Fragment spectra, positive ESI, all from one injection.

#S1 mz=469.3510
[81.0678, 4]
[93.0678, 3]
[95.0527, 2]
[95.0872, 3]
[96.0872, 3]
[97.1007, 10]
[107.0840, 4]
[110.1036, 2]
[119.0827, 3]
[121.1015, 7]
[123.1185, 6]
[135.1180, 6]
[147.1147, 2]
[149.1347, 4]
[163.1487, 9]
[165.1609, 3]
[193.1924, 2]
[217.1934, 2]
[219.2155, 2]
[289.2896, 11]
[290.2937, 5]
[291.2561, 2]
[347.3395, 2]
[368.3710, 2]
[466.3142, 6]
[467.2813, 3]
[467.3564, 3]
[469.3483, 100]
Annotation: Tentative composition C27H49O6+. This scan alone may not settle the call. Retention time: 7.2 min.

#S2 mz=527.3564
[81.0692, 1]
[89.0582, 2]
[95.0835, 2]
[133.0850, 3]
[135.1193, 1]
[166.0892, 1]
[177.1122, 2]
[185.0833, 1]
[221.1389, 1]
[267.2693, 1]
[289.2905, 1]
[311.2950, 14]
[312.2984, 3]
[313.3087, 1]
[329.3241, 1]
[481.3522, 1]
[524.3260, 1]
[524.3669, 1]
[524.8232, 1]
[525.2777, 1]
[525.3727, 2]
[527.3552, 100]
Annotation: Small ions: 133.0850 C6H13O3+, 81.0692 C6H9+. Often a marker: 133.0850 (polyethylene glycol unit); isomers are possible. Retention time: 7.2 min.

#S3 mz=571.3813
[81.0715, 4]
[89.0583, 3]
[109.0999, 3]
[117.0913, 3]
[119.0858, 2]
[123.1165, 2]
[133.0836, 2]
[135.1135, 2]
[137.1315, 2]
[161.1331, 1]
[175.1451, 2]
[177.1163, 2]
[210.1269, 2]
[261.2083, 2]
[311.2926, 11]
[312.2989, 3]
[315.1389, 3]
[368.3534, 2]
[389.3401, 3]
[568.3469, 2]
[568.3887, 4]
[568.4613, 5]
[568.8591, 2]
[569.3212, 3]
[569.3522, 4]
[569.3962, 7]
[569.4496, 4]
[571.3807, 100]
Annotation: Small ions: 137.1315 C10H17+, 123.1165 C9H15+. Retention time: 7.2 min.

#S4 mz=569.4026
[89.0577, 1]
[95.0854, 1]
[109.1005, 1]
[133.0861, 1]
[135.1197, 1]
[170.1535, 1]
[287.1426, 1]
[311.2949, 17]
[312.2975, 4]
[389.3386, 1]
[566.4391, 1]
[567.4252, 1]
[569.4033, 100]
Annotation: Small ions: 109.1005 C8H13+, 95.0854 C7H11+. Retention time: 7.6 min.

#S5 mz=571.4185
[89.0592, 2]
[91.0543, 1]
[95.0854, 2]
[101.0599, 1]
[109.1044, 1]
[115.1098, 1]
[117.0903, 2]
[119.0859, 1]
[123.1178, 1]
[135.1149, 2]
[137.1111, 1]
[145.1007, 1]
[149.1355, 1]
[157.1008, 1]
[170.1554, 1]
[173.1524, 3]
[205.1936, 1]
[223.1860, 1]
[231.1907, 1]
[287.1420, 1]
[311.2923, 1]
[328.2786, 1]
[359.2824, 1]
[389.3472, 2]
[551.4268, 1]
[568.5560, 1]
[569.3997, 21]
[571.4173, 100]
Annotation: Small ions: 117.0903 C6H13O2+, 95.0854 C7H11+, 89.0592 C4H9O2+. Retention time: 7.6 min.

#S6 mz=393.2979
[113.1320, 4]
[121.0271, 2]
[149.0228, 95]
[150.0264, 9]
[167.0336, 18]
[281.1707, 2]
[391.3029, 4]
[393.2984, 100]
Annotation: Formula candidates: C22H42NaO4+ 0.14. Retention time: 7.7 min.

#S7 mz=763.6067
[87.0431, 4] (C4H7O2+)
[99.0796, 4]
[101.0957, 3]
[115.0739, 3]
[117.0905, 40] (C6H13O2+)
[118.0945, 3]
[146.1116, 6]
[175.1324, 26] (C9H19O3+)
[199.1342, 2]
[204.1548, 6]
[233.1743, 10] (C12H25O4+)
[234.1795, 3]
[283.2600, 4]
[291.2142, 4]
[311.2939, 9] (C20H39O2+)
[349.2583, 2]
[393.2980, 100] (C24H41O4+)
[394.3018, 24]
[395.3046, 3]
[464.2821, 5]
[761.5400, 94]
Annotation: Composition C44H84NaO8+; not identified further. This scan alone may not settle the call. Retention time: 7.7 min.

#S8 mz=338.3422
[81.0689, 8] (C6H9+)
[83.0847, 12] (C6H11+)
[95.0841, 6] (C7H11+)
[97.0642, 4] (C6H9O+)
[97.1003, 9] (C7H13+)
[100.0745, 5] (C5H10NO+)
[109.0996, 5]
[111.1147, 8]
[114.0898, 7]
[125.0951, 4] (C8H13O+)
[125.1320, 4] (C9H17+)
[128.1068, 6] (C7H14NO+)
[135.1158, 7] (C10H15+)
[137.1313, 4] (C10H17+)
[139.1106, 4] (C9H15O+ loss of C13H29N)
[149.1320, 5] (C11H17+ loss of C11H27NO)
[156.1393, 5]
[170.1544, 4]
[184.1689, 3] (C11H22NO+ loss of C11H22)
[212.1997, 4] (C13H26NO+ loss of C9H18)
[226.2175, 5]
[240.2313, 4] (C15H30NO+ loss of C7H14)
[268.2634, 4]
[303.3044, 13] (C22H39+ loss of H2O + NH3)
[304.3087, 4]
[321.3148, 26] (C22H41O+ loss of NH3)
[322.3196, 7]
[338.3420, 100] (C22H44NO+ (precursor))
Annotation: Tentatively the lipid FA 22:1 amide (C22H43NO, [M+H]+). Retention time: 7.8 min.

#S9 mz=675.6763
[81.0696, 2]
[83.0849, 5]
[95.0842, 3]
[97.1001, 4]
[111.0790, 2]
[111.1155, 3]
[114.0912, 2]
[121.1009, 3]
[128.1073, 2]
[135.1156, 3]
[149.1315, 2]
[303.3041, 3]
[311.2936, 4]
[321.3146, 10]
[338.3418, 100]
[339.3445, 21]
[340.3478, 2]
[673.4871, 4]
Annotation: Composition C44H87N2O2+; not identified further. Retention time: 7.8 min.

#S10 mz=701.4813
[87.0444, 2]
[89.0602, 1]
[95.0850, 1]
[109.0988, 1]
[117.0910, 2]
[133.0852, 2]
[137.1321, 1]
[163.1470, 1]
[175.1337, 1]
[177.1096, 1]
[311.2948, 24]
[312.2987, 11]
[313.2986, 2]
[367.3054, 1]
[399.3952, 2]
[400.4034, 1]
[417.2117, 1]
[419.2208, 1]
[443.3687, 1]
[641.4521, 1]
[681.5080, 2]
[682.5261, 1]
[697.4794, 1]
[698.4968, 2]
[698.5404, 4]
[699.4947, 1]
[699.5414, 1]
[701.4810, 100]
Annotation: Tentative composition C36H70NaO11+. Retention time: 7.8 min.

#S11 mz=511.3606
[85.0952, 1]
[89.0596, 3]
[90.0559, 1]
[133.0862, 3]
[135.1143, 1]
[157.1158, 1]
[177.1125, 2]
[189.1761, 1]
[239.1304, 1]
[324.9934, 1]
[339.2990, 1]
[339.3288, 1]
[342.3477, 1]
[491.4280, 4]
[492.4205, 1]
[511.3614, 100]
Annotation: Tentative composition C29H51O7+. This scan alone may not settle the call. Retention time: 7.9 min.

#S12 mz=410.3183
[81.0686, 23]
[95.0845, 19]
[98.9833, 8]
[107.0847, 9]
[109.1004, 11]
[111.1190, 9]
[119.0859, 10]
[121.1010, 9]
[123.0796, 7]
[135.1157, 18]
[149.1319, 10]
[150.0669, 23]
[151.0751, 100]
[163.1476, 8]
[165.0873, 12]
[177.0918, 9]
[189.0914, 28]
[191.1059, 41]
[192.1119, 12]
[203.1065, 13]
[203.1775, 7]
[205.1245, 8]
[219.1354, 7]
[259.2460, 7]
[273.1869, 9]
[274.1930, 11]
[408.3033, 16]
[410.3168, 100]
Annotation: Small ions: 163.1476 C12H19+, 151.0751 C9H11O2+, 149.1319 C11H17+, 135.1157 C10H15+, 123.0796 C8H11O+, 121.1010 C9H13+, 109.1004 C8H13+, 107.0847 C8H11+, 95.0845 C7H11+. Retention time: 7.9 min.

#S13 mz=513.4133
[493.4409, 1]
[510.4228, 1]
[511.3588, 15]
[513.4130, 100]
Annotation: Composition C28H58NaO6+; not identified further. Another ion of the same compound would help confirm this. Retention time: 7.9 min.

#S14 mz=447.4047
[83.0850, 6] (C6H11+)
[85.1012, 23] (C6H13+)
[86.1034, 3]
[89.0586, 100]
[90.0623, 10]
[97.0997, 4]
[98.9835, 4]
[99.1167, 15] (C7H15+)
[107.0694, 16] (C4H11O3+)
[111.1169, 7] (C8H15+)
[113.1320, 10] (C8H17+)
[133.0856, 57]
[134.0900, 6]
[137.1060, 4]
[139.1489, 8]
[151.0990, 11]
[153.1567, 3]
[161.1289, 5]
[163.0753, 3]
[165.0903, 7]
[177.1114, 33]
[195.1222, 52] (C8H19O5+)
[196.1302, 3]
[197.1233, 3]
[311.2943, 45]
[312.3012, 3]
[313.2975, 3]
[447.4045, 15] (C26H55O5+ (precursor))
Annotation: [M+H]+ of C26H54O5; a weak lead is 2-[2-[2-(2-octadecoxyethoxy)ethoxy]ethoxy]ethanol, CCCCCCCCCCCCCCCCCCOCCOCCOCCOCCO or something close to it. Class: Organooxygen compounds. Retention time: 7.9 min.
Possible structures for C26H54O5 [M+H]+ (probability): 2-[2-[2-(2-octadecoxyethoxy)ethoxy]ethoxy]ethanol, CCCCCCCCCCCCCCCCCCOCCOCCOCCOCCO (0.67); not listed (0.33)

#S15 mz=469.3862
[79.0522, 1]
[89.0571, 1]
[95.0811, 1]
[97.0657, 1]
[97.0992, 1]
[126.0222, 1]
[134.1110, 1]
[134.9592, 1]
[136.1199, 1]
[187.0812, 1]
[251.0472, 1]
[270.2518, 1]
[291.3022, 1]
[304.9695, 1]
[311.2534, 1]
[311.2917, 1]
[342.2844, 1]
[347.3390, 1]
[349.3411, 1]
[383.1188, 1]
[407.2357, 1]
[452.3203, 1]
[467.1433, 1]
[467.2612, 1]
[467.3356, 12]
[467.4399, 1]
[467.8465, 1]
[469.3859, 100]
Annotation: Composition C26H54NaO5+; not identified further. Another ion of the same compound would help confirm this. Retention time: 7.9 min.

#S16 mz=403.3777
[83.0844, 5] (C6H11+)
[85.1003, 21] (C6H13+)
[89.0593, 100]
[90.0620, 4]
[97.1001, 4]
[98.9844, 7]
[99.1144, 5]
[107.0675, 10]
[111.1144, 6]
[113.1321, 9] (C8H17+)
[119.0840, 10] (C9H11+)
[122.9823, 4]
[130.0752, 3]
[133.0838, 16]
[134.0919, 3]
[138.0685, 4]
[143.0856, 4]
[145.1051, 3]
[149.0437, 3]
[151.0960, 71] (C6H15O4+)
[152.1022, 5]
[175.0586, 7]
[203.0869, 5]
[208.1178, 3]
[253.2891, 3]
[345.3177, 3]
[391.8118, 5]
[401.2914, 4]
Annotation: [M+H]+ of C24H50O4; a weak lead is 2-[2-(2-octadecoxyethoxy)ethoxy]ethanol, CCCCCCCCCCCCCCCCCCOCCOCCOCCO or something close to it. This scan alone may not settle the call. Retention time: 8.0 min.
Possible structures for C24H50O4 [M+H]+ (probability): 2-[2-(2-octadecoxyethoxy)ethoxy]ethanol, CCCCCCCCCCCCCCCCCCOCCOCCOCCO (0.56); not listed (0.44)

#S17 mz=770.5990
[89.0590, 5] (C4H9O2+)
[133.0849, 5] (C6H13O3+)
[177.1124, 4]
[311.2944, 5]
[339.3255, 100] (C22H43O2+)
[340.3300, 24]
[341.3300, 3]
[753.5728, 11]
[754.5707, 4]
[770.5995, 25] (C40H84NO12+ (precursor))
Annotation: Ion C40H84NO12+, likely [M+NH4]+ of C40H80O12; structure open. Retention time: 8.0 min.
Possible structures for C40H80O12 [M+NH4]+ (probability): CCCCCCCCCCCCCCCCCCCC(=O)OCCOCCOCCOCCOCCOCCOCCOCCOCCOCCO (in silico) (0.14); CCCCCCCCC=CCCCCCCCCOCCOCCOCCOCCOCCOCCOCCOCCOCCOCCOCCO (in silico) (0.03); not listed (0.83)

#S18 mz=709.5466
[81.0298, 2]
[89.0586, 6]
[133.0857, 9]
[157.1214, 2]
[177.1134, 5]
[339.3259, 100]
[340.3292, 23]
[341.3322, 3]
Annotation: Tentative composition C38H77O11+. Another ion of the same compound would help confirm this. Retention time: 8.1 min.

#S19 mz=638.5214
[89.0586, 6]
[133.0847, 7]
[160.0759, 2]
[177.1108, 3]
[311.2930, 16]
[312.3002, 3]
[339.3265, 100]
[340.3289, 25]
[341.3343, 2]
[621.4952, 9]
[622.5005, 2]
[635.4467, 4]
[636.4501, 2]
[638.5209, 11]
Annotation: Tentative composition C34H72NO9+. This scan alone may not settle the call. Retention time: 8.1 min.

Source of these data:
Sample origin: Homo sapiens
Acquired on: maXis
Material: feces (swab extract)
Extract: 90% ethanol
Data set: AMG 500 09202016
Accession: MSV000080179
